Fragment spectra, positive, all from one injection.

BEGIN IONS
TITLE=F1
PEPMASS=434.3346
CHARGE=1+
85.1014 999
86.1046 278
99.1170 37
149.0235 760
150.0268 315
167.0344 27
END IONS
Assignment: Likely formula C27H44O4 ([M+H]+, ion C27H45O4+). The selected precursor is its M+1 isotope peak. Elutes at 10.0 min.

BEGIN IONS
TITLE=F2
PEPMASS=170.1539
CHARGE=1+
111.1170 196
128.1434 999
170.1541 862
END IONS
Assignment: Likely formula C10H19NO ([M+H]+, ion C10H20NO+). Elutes at 10.1 min.
Peak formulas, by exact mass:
  170.1541: precursor
  128.1434: C8H18N+ (C2H2O lost)
  111.1170: C8H15+ (C2H5NO lost)

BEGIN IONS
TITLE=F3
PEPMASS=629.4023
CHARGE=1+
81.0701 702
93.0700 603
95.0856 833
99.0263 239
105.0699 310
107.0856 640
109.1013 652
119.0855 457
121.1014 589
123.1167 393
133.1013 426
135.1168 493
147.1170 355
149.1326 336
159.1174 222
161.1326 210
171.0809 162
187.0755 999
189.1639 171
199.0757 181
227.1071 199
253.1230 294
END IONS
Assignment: By mass alone: 161.1326 C12H17+, 159.1174 C12H15+, 149.1326 C11H17+, 147.1170 C11H15+, 135.1168 C10H15+, 133.1013 C10H13+, 123.1167 C9H15+, 121.1014 C9H13+, 119.0855 C9H11+, 109.1013 C8H13+, 107.0856 C8H11+, 105.0699 C8H9+, 95.0856 C7H11+, 93.0700 C7H9+, 81.0701 C6H9+. Candidate ion formulas, none certain: C32H57N2O10+ (96% of fragment height). Elutes at 10.1 min.

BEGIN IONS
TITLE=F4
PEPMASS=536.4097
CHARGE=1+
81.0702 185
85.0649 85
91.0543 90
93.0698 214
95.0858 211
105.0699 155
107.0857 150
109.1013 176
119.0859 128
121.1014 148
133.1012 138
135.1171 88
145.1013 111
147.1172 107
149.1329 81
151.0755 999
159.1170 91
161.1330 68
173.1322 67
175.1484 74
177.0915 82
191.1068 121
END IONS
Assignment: Best ion formula, uncertain: C35H54NO3+. Elutes at 10.1 min.
Peak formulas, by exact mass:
  191.1068: C12H15O2+
  177.0915: C11H13O2+
  175.1484: C13H19+
  173.1322: C13H17+
  161.1330: C12H17+
  159.1170: C12H15+
  151.0755: C9H11O2+
  149.1329: C11H17+
  147.1172: C11H15+
  145.1013: C11H13+
  135.1171: C10H15+
  133.1012: C10H13+
  121.1014: C9H13+
  119.0859: C9H11+
  109.1013: C8H13+
  107.0857: C8H11+
  105.0699: C8H9+
  95.0858: C7H11+
  93.0698: C7H9+
  91.0543: C7H7+
  85.0649: C5H9O+
  81.0702: C6H9+

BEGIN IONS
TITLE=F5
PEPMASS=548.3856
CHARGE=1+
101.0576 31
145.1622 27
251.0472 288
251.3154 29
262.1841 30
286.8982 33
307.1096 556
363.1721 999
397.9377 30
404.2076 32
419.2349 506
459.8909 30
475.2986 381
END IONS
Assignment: Likely formula C32H51O4P ([M+NH4]+, ion C32H55NO4P+). Elutes at 10.2 min.
Peak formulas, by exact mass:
  475.2986: C28H44O4P+ (C4H11N lost)
  419.2349: C24H36O4P+ (C8H19N lost)
  363.1721: C20H28O4P+ (C12H27N lost)
  307.1096: C16H20O4P+
  251.0472: C12H12O4P+
Candidates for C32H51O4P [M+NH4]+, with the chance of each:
  CCCCOP(=O)(Oc1ccc(C(C)(C)C)cc1C(C)(C)C)Oc1ccc(C(C)(C)C)cc1C(C)(C)C (in silico), p=0.13
  other, p=0.87

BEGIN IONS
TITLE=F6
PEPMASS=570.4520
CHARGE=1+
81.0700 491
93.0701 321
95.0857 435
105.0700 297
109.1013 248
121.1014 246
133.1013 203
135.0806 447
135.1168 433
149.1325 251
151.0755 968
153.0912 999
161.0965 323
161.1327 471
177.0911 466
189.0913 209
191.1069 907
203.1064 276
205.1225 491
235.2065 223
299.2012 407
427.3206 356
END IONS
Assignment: Best ion formula, uncertain: C36H60NO4+. Elutes at 10.2 min.
Peak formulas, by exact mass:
  427.3206: C28H43O3+ (C8H17NO lost)
  299.2012: C20H27O2+
  235.2065: C16H27O+
  205.1225: C13H17O2+
  203.1064: C13H15O2+
  191.1069: C12H15O2+
  189.0913: C12H13O2+
  177.0911: C11H13O2+
  161.1327: C12H17+
  161.0965: C11H13O+
  153.0912: C9H13O2+
  151.0755: C9H11O2+
  149.1325: C11H17+
  135.1168: C10H15+
  135.0806: C9H11O+
  133.1013: C10H13+
  121.1014: C9H13+
  109.1013: C8H13+
  105.0700: C8H9+
  95.0857: C7H11+
  93.0701: C7H9+
  81.0700: C6H9+

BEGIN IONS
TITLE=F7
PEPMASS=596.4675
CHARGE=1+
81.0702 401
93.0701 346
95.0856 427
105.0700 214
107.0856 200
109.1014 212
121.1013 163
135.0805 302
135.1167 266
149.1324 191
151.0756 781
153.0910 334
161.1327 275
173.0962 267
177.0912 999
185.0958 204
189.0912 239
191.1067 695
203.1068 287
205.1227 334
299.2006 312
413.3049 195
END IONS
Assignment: Best ion formula, uncertain: C38H62NO4+. Elutes at 10.2 min.
Peak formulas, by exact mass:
  413.3049: C27H41O3+ (C11H21NO lost)
  299.2006: C20H27O2+
  205.1227: C13H17O2+
  203.1068: C13H15O2+
  191.1067: C12H15O2+
  189.0912: C12H13O2+
  185.0958: C13H13O+
  177.0912: C11H13O2+
  173.0962: C12H13O+
  161.1327: C12H17+
  153.0910: C9H13O2+
  151.0756: C9H11O2+
  149.1324: C11H17+
  135.1167: C10H15+
  135.0805: C9H11O+
  121.1013: C9H13+
  109.1014: C8H13+
  107.0856: C8H11+
  105.0700: C8H9+
  95.0856: C7H11+
  93.0701: C7H9+
  81.0702: C6H9+

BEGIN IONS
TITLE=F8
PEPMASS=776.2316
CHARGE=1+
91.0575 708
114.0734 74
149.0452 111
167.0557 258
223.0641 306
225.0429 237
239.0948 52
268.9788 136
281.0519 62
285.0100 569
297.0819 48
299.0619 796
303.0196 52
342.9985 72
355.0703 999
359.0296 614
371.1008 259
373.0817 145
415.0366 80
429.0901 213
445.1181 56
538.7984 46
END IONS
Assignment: Likely siloxane background ion. Elutes at 10.3 min.

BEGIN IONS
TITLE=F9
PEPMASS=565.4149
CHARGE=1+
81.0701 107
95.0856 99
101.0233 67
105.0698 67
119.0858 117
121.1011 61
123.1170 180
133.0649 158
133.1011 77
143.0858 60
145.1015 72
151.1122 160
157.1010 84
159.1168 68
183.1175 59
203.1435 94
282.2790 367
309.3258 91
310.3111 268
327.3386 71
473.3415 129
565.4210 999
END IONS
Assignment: By mass alone: 159.1168 C12H15+, 157.1010 C12H13+, 151.1122 C10H15O+, 145.1015 C11H13+, 143.0858 C11H11+, 133.1011 C10H13+, 123.1170 C9H15+, 121.1011 C9H13+, 119.0858 C9H11+, 105.0698 C8H9+, 101.0233 C4H5O3+, 95.0856 C7H11+, 81.0701 C6H9+. Elutes at 10.3 min.

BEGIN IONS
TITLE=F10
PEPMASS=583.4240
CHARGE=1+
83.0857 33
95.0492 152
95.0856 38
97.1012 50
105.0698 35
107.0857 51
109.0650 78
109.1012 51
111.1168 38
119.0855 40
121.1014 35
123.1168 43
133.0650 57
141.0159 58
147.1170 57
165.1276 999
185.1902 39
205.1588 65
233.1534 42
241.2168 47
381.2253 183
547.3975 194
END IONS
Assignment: By mass alone: 165.1276 C11H17O+, 147.1170 C11H15+, 109.1012 C8H13+, 109.0650 C7H9O+, 107.0857 C8H11+, 95.0492 C6H7O+. Candidate ion formulas, none certain: C33H59O8+ (88% of fragment height). Elutes at 10.4 min.

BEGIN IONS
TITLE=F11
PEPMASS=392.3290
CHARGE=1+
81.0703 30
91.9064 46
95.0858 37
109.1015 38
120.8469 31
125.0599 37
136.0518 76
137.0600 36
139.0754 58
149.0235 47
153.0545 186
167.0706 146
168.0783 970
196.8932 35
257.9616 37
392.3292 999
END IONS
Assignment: Candidate ion formulas, none certain: C21H47NO3P+ (82% of fragment height). Elutes at 10.4 min.

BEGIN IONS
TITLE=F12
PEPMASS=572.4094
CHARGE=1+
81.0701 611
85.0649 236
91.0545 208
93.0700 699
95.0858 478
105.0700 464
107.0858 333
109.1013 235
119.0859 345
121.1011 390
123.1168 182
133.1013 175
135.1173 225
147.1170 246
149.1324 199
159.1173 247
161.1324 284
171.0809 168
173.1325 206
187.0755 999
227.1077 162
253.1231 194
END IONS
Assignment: By mass alone: 173.1325 C13H17+, 161.1324 C12H17+, 159.1173 C12H15+, 149.1324 C11H17+, 147.1170 C11H15+, 135.1173 C10H15+, 133.1013 C10H13+, 123.1168 C9H15+, 121.1011 C9H13+, 119.0859 C9H11+, 109.1013 C8H13+, 107.0858 C8H11+, 105.0700 C8H9+, 95.0858 C7H11+, 93.0700 C7H9+, 91.0545 C7H7+, 85.0649 C5H9O+, 81.0701 C6H9+. Often a marker: 91.0545 (benzyl or tropylium); isomers are possible. Candidate ion formulas, none certain: C38H54NO3+ (100% of fragment height). Elutes at 10.4 min.

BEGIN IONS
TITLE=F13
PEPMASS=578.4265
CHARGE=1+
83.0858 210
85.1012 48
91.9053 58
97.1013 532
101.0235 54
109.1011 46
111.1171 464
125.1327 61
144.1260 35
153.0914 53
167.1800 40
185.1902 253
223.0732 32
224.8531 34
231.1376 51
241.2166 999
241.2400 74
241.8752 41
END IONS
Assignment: Candidate ion formulas, none certain: C30H60NO9+ (84% of fragment height). Under C30H60NO9+: fragments: 241.2166 C15H29O2+, 231.1376 C15H19O2+, 185.1902 C12H25O+, 167.1800 C12H23+, 153.0914 C9H13O2+, 125.1327 C9H17+, 111.1171 C8H15+, 109.1011 C8H13+, 101.0235 C4H5O3+, 97.1013 C7H13+, 85.1012 C6H13+, 83.0858 C6H11+. Elutes at 10.4 min.

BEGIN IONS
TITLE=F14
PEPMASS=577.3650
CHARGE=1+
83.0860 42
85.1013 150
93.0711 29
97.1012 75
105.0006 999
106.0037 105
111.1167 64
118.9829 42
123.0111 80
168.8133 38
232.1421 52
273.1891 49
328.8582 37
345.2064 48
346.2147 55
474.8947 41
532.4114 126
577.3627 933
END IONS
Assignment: By mass alone: 111.1167 C8H15+, 97.1012 C7H13+, 85.1013 C6H13+. Elutes at 10.4 min.

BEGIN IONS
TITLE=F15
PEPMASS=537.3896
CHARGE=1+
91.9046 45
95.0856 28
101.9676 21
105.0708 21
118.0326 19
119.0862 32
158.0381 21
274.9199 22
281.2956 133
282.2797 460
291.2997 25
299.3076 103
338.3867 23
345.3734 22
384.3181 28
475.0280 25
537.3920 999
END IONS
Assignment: Best ion formula, uncertain: C33H54NaO4+. Another ion of the same compound would help confirm this. Elutes at 10.5 min.

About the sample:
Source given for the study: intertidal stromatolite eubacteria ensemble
Mass spectrometer: Q Exactive
Study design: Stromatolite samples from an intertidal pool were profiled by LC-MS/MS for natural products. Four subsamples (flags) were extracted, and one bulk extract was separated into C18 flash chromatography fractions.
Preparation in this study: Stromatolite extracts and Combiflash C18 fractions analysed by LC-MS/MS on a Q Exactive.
Setting: intertidal pool
Data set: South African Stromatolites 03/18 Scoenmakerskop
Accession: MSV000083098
